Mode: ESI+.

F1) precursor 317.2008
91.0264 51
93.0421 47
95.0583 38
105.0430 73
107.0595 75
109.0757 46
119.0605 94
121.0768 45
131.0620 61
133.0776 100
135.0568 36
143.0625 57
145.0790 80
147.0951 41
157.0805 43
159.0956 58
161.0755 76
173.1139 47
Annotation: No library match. Formula: undetermined. Fragments with one fitting formula: 119.0605 C7H7N2+, 109.0757 C6H9N2+. It comes off at 5.5 min.

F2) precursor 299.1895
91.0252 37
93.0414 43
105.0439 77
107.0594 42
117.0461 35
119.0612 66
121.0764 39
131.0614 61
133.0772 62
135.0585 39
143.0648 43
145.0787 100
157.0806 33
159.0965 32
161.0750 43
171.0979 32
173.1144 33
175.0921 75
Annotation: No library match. Formula: undetermined. Fragments with one fitting formula: 121.0764 C7H9N2+. It comes off at 5.5 min.

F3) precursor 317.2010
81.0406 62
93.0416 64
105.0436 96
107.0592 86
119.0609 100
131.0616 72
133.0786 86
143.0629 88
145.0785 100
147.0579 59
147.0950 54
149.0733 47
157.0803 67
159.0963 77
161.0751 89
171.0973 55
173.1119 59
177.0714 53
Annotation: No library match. Formula: undetermined. Fragments with one fitting formula: 119.0609 C7H7N2+. It comes off at 5.5 min.

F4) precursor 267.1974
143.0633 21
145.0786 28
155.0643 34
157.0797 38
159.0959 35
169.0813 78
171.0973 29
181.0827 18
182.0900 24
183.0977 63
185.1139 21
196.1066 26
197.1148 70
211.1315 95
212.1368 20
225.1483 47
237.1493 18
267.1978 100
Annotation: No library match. Formula: undetermined. It comes off at 5.6 min.

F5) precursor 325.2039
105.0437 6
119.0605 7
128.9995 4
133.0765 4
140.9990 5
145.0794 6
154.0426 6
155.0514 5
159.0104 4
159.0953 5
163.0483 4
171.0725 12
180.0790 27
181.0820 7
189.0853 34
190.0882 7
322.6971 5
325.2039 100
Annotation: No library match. Formula: undetermined. Fragments with one fitting formula: 119.0605 C7H7N2+. It comes off at 5.6 min.

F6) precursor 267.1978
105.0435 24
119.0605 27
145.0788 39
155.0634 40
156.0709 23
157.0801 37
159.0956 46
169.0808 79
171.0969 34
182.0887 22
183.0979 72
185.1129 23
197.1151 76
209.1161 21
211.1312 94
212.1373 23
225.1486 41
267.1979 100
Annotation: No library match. Formula: undetermined. It comes off at 5.7 min.

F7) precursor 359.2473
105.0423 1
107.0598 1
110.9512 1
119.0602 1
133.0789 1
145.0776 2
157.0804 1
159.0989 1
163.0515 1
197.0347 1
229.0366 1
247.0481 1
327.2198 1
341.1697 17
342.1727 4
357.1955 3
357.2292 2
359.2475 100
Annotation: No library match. Formula: undetermined. Fragments with one fitting formula: 119.0602 C7H7N2+, 107.0598 C6H7N2+. It comes off at 5.7 min.

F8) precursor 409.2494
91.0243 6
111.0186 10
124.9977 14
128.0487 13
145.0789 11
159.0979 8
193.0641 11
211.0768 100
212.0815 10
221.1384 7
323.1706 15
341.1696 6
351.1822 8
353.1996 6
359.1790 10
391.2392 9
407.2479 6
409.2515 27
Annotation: Ion formula probably C25H33N2O3+. It comes off at 5.7 min.

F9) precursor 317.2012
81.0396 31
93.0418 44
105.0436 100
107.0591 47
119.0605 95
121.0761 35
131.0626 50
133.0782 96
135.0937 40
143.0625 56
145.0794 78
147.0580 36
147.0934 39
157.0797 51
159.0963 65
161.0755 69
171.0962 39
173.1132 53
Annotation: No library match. Formula: undetermined. Fragments with one fitting formula: 121.0761 C7H9N2+, 119.0605 C7H7N2+. It comes off at 5.7 min.

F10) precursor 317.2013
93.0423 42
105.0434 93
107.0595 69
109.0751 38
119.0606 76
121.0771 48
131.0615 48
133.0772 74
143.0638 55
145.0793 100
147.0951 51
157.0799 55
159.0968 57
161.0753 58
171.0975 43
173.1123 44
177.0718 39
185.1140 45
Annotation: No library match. Formula: undetermined. Fragments with one fitting formula: 119.0606 C7H7N2+. It comes off at 5.8 min.

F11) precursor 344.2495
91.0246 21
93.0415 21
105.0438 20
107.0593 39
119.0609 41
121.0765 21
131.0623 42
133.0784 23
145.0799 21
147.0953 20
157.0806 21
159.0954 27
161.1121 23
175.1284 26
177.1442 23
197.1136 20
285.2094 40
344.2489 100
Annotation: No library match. Formula: undetermined. Fragments with one fitting formula: 121.0765 C7H9N2+, 119.0609 C7H7N2+. It comes off at 5.8 min.

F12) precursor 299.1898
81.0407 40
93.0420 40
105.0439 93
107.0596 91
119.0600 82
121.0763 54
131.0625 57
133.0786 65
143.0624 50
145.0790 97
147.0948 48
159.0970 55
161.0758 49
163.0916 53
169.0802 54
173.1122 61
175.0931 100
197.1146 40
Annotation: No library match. Formula: undetermined. Fragments with one fitting formula: 121.0763 C7H9N2+. It comes off at 5.8 min.

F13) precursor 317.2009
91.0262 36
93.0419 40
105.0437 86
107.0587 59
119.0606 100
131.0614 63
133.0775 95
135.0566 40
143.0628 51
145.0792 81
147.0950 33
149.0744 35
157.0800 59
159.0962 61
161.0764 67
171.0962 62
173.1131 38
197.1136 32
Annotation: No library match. Formula: undetermined. Fragments with one fitting formula: 119.0606 C7H7N2+. It comes off at 5.8 min.

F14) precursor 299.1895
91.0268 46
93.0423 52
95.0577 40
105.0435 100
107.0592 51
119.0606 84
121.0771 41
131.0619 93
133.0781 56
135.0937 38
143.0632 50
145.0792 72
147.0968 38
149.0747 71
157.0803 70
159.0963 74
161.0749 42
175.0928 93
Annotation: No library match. Formula: undetermined. It comes off at 5.8 min.

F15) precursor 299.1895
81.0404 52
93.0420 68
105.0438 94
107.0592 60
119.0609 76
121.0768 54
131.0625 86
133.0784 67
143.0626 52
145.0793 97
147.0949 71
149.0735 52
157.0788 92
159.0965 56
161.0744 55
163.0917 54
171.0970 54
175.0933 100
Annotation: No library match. Formula: undetermined. It comes off at 5.8 min.

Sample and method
Sample origin: Sarcophyton trocheliophorum
Instrument: maXis
Method: C18 reverse phase, ESI positive, maXis
Latitude and longitude as deposited: 7.26 N, 134.52 E
Extract: dichloromethane-methanol (1:1)
Material: soft coral tissue, dried
Title: Sarcophyton coral samples from Palau
